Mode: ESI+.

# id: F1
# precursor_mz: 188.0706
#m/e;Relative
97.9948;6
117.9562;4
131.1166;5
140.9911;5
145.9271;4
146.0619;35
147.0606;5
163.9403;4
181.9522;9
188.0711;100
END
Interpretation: The ion is C11H10NO2+. RT 2.3 min.

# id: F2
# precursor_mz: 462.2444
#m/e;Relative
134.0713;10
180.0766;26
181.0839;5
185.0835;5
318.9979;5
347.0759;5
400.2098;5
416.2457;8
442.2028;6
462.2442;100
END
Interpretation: Ion formula probably C20H36N3O9+. A better scan would help confirm this. RT 2.3 min.

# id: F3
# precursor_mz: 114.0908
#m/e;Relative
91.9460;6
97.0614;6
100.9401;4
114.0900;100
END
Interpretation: The ion is C6H12NO+. A better scan would help confirm this. RT 2.3 min.

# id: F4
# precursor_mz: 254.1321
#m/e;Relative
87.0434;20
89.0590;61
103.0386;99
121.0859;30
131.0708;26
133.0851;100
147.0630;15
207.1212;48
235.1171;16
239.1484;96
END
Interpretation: Small ions: 89.0590 C4H9O2+, 87.0434 C4H7O2+. Often a marker: 89.0590 (polyethylene glycol unit); isomers are possible. No formula scored well. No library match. RT 2.4 min.

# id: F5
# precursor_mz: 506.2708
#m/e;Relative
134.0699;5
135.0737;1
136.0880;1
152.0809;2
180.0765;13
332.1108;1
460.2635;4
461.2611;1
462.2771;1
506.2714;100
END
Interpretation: Precursor loses CH2O2 to 460.2635. Small ions: 152.0809 C7H10N3O+. No formula scored well. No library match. RT 2.4 min.

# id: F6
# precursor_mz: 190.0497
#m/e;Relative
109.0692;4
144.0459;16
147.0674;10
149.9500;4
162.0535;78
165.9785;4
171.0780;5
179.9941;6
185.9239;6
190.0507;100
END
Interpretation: The ion is C10H8NO3+. A better scan would help confirm this. RT 2.4 min.

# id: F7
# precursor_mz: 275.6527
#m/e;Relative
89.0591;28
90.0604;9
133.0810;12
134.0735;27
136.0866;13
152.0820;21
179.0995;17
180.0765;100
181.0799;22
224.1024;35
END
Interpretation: No formula scored well. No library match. RT 2.5 min.

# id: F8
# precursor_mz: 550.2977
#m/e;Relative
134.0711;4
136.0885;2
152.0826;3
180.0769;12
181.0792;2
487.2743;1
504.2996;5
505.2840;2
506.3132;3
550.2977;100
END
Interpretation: No formula scored well. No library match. RT 2.5 min.

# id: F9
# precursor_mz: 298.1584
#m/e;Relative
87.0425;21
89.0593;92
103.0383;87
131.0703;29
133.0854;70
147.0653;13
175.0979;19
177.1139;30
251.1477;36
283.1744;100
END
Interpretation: Small ions: 103.0383 C4H7O3+, 89.0593 C4H9O2+. Often a marker: 89.0593 (polyethylene glycol unit); isomers are possible. No formula scored well. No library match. RT 2.5 min.

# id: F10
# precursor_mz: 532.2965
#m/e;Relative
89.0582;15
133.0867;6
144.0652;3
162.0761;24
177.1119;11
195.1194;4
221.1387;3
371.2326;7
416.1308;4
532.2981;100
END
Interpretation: Ion formula probably C22H46NO13+. The call may need more than this one scan. RT 2.6 min.

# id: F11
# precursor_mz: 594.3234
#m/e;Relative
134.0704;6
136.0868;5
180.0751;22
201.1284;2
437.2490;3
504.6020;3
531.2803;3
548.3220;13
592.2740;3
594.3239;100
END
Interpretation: Small ions: 134.0704 C7H8N3+. No formula scored well. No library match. RT 2.6 min.

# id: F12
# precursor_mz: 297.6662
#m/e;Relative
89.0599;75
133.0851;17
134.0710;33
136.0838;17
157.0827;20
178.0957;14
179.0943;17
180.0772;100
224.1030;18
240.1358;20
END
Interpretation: Small ions: 89.0599 C4H9O2+. Often a marker: 89.0599 (polyethylene glycol unit); isomers are possible. No formula scored well. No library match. RT 2.6 min.

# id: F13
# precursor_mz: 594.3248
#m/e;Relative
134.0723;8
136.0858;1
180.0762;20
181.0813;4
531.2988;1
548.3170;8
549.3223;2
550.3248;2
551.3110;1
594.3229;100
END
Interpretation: Precursor loses CH2O2 to 548.3170. Small ions: 136.0858 C7H10N3+. No formula scored well. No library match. RT 2.6 min.

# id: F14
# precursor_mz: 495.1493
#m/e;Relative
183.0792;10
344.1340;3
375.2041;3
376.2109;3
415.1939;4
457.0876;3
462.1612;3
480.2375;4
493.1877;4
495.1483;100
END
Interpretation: Precursor loses SO3 to 415.1939. No formula scored well. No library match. RT 2.6 min.

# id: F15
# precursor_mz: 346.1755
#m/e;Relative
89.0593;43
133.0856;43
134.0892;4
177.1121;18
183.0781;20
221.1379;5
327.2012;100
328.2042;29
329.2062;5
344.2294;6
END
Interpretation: Ion formula probably C18H24N3O4+. Another ion of the same compound would help confirm this. Some main peaks are unassigned, so the spectrum may be mixed. RT 2.6 min.

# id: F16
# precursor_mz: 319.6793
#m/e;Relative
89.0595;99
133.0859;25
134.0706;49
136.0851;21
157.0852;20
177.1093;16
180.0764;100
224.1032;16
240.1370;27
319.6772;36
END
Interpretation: Small ions: 89.0595 C4H9O2+. Often a marker: 89.0595 (polyethylene glycol unit); isomers are possible. No formula scored well. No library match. RT 2.7 min.

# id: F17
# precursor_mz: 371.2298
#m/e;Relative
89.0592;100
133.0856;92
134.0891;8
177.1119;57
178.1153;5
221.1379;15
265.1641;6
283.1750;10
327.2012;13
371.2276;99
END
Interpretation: [M+H]+ of C16H34O9, probably Octaethylene glycol, OCCOCCOCCOCCOCCOCCOCCOCCO. RT 2.7 min.
Ranked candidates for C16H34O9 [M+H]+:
  90% Octaethylene glycol, OCCOCCOCCOCCOCCOCCOCCOCCO
  10% none of these
Annotated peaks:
  89.0592 C4H9O2+ from *CCOCCO
  133.0856 C6H13O3+ from *CCOCCOCCO
  177.1119 C8H17O4+ from *CCOCCOCCOCCO
  221.1379 C10H21O5+ from *CCOCCOCCOCCOCCO
  265.1641 C12H25O6+ from *CCOCCOCCOCCOCCOCCO
  283.1750 C12H27O7+ from *OCCOCCOCCOCCOCCOCCO
  327.2012 C14H31O8+ (loss of C2H4O)
  371.2276 C16H35O9+ (precursor)

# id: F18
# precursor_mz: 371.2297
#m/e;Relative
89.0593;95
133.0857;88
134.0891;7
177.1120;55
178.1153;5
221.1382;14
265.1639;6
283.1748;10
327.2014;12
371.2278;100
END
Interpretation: [M+H]+ of C16H34O9, probably Octaethylene glycol, OCCOCCOCCOCCOCCOCCOCCOCCO. Likely class: Organooxygen compounds. RT 2.8 min.
Ranked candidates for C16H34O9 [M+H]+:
  90% Octaethylene glycol, OCCOCCOCCOCCOCCOCCOCCOCCO
  10% none of these
Annotated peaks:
  89.0593 C4H9O2+ from *CCOCCO
  133.0857 C6H13O3+ from *CCOCCOCCO
  177.1120 C8H17O4+ from *CCOCCOCCOCCO
  221.1382 C10H21O5+ from *CCOCCOCCOCCOCCO
  265.1639 C12H25O6+ from *CCOCCOCCOCCOCCOCCO
  283.1748 C12H27O7+ from *OCCOCCOCCOCCOCCOCCO
  327.2014 C14H31O8+ (loss of C2H4O)
  371.2278 C16H35O9+ (precursor)

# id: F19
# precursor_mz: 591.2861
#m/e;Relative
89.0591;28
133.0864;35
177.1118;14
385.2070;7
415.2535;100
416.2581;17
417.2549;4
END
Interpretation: Likely formula C24H46O16 ([M+H]+, ion C24H47O16+). RT 2.8 min.
Ranked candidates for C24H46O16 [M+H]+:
  20% O=C(O)C1OC(OCCOCCOCCOCCOCCOCCOCCOCCOCCO)C(O)C(O)C1O (in silico)
  80% none of these
Annotated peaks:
  89.0591 C4H9O2+
  133.0864 C6H13O3+
  177.1118 C8H17O4+
  385.2070 C16H33O10+
  415.2535 C18H39O10+ (loss of C6H8O6)

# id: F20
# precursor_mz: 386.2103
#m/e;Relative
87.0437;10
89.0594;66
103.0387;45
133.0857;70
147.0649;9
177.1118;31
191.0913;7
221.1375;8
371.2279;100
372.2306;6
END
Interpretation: Likely magnesium adduct ion: MgC13H34N2O9+. RT 2.8 min.

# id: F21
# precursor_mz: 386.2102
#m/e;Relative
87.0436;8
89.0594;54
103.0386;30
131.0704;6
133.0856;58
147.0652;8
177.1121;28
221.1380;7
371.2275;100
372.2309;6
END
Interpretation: Likely magnesium adduct ion: MgC13H34N2O9+. RT 2.8 min.

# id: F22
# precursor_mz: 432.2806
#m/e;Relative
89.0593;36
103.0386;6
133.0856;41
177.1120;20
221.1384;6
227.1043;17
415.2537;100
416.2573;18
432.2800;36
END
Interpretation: [M+NH4]+ of C18H38O10, probably Nonaethylene glycol, OCCOCCOCCOCCOCCOCCOCCOCCOCCO. Likely class: Organooxygen compounds. RT 2.9 min.
Ranked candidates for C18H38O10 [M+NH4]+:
  87% Nonaethylene glycol, OCCOCCOCCOCCOCCOCCOCCOCCOCCO
  13% none of these
Annotated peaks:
  89.0593 C4H9O2+ from *CCOCCO
  103.0386 C4H7O3+
  133.0856 C6H13O3+ from *CCOCCOCCO
  177.1120 C8H17O4+ from *CCOCCOCCOCCO
  221.1384 C10H21O5+ from *CCOCCOCCOCCOCCO
  415.2537 C18H39O10+ (loss of NH3)
  432.2800 C18H42NO10+ (precursor)

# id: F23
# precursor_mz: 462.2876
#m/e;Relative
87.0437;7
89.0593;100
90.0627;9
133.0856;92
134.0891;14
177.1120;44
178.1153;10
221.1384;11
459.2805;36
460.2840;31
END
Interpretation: Small ions: 89.0593 C4H9O2+, 87.0437 C4H7O2+. Often a marker: 89.0593 (polyethylene glycol unit); isomers are possible. No formula scored well. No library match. RT 2.9 min.

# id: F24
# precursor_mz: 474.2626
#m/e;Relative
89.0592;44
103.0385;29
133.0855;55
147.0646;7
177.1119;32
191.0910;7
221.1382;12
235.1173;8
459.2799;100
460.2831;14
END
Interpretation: Small ions: 103.0385 C4H7O3+, 89.0592 C4H9O2+. Often a marker: 89.0592 (polyethylene glycol unit); isomers are possible. No formula scored well. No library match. RT 3.0 min.

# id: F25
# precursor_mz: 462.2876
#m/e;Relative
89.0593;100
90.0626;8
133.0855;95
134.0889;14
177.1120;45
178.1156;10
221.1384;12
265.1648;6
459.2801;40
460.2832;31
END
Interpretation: Small ions: 89.0593 C4H9O2+. Often a marker: 89.0593 (polyethylene glycol unit); isomers are possible. No formula scored well. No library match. RT 3.0 min.

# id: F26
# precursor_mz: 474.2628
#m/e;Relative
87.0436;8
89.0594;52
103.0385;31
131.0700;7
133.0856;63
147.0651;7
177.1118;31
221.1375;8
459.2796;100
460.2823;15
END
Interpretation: Small ions: 103.0385 C4H7O3+, 89.0594 C4H9O2+, 87.0436 C4H7O2+. Often a marker: 89.0594 (polyethylene glycol unit); isomers are possible. No formula scored well. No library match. RT 3.0 min.

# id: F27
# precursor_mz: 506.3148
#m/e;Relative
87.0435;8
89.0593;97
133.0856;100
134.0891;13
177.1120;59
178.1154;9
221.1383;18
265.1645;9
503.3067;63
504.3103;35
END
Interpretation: Small ions: 89.0593 C4H9O2+, 87.0435 C4H7O2+. Often a marker: 89.0593 (polyethylene glycol unit); isomers are possible. No formula scored well. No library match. RT 3.0 min.

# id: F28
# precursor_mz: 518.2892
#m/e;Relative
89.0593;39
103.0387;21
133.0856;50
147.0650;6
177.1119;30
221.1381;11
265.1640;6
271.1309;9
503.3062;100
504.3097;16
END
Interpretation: Small ions: 103.0387 C4H7O3+, 89.0593 C4H9O2+. Often a marker: 89.0593 (polyethylene glycol unit); isomers are possible. No formula scored well. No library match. RT 3.0 min.

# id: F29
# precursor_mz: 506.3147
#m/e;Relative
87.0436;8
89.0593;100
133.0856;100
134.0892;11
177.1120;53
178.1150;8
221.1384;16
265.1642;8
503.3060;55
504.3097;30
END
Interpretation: Small ions: 89.0593 C4H9O2+, 87.0436 C4H7O2+. Often a marker: 89.0593 (polyethylene glycol unit); isomers are possible. No formula scored well. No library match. RT 3.0 min.

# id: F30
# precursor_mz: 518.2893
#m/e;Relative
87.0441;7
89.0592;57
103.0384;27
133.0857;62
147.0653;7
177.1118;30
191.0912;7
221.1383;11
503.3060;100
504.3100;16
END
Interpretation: Small ions: 103.0384 C4H7O3+, 89.0592 C4H9O2+, 87.0441 C4H7O2+. Often a marker: 89.0592 (polyethylene glycol unit); isomers are possible. No formula scored well. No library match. RT 3.1 min.

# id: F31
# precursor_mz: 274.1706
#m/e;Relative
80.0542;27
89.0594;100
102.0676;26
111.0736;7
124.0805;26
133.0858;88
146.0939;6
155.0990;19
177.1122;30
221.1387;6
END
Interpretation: No formula scored well. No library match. RT 3.1 min.

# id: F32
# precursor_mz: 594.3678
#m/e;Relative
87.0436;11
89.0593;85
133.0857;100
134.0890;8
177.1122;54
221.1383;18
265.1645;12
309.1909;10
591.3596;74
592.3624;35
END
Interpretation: Likely formula C25H52O14 ([M+NH4]+, ion C25H56NO14+). Likely class: Organooxygen compounds. RT 3.2 min.
Ranked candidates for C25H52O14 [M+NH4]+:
  8% OCCOCCOCCOCCOCCOCCOCCOCCOCCOCCOCCOCCOCO (in silico)
  5% OCCOCCOCCOCCOCCOCCOCCOCCOCCOCCOCCOCC(O)CO (in silico)
  87% none of these
Annotated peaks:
  87.0436 C4H7O2+
  89.0593 C4H9O2+
  133.0857 C6H13O3+
  177.1122 C8H17O4+
  221.1383 C10H21O5+
  265.1645 C12H25O6+
  309.1909 C14H29O7+

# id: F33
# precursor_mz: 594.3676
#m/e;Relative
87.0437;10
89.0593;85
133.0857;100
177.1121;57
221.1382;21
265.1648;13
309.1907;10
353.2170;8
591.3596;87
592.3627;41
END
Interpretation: Likely formula C25H52O14 ([M+NH4]+, ion C25H56NO14+). RT 3.2 min.
Ranked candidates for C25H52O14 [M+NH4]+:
  8% OCCOCCOCCOCCOCCOCCOCCOCCOCCOCCOCCOCCOCO (in silico)
  5% OCCOCCOCCOCCOCCOCCOCCOCCOCCOCCOCCOCC(O)CO (in silico)
  87% none of these
Annotated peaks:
  87.0437 C4H7O2+
  89.0593 C4H9O2+
  133.0857 C6H13O3+
  177.1121 C8H17O4+
  221.1382 C10H21O5+
  265.1648 C12H25O6+
  309.1907 C14H29O7+

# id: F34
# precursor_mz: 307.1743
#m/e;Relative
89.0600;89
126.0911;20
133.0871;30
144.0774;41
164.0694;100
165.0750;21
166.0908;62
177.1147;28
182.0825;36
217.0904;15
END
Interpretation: Small ions: 89.0600 C4H9O2+. Often a marker: 89.0600 (polyethylene glycol unit); isomers are possible. No formula scored well. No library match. RT 3.2 min.

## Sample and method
Species: Homo sapiens
MS platform: maXis impact HD
Run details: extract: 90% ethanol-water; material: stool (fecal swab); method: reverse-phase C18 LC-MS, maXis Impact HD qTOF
Data set: American Gut Phase 1 - Metabolomics
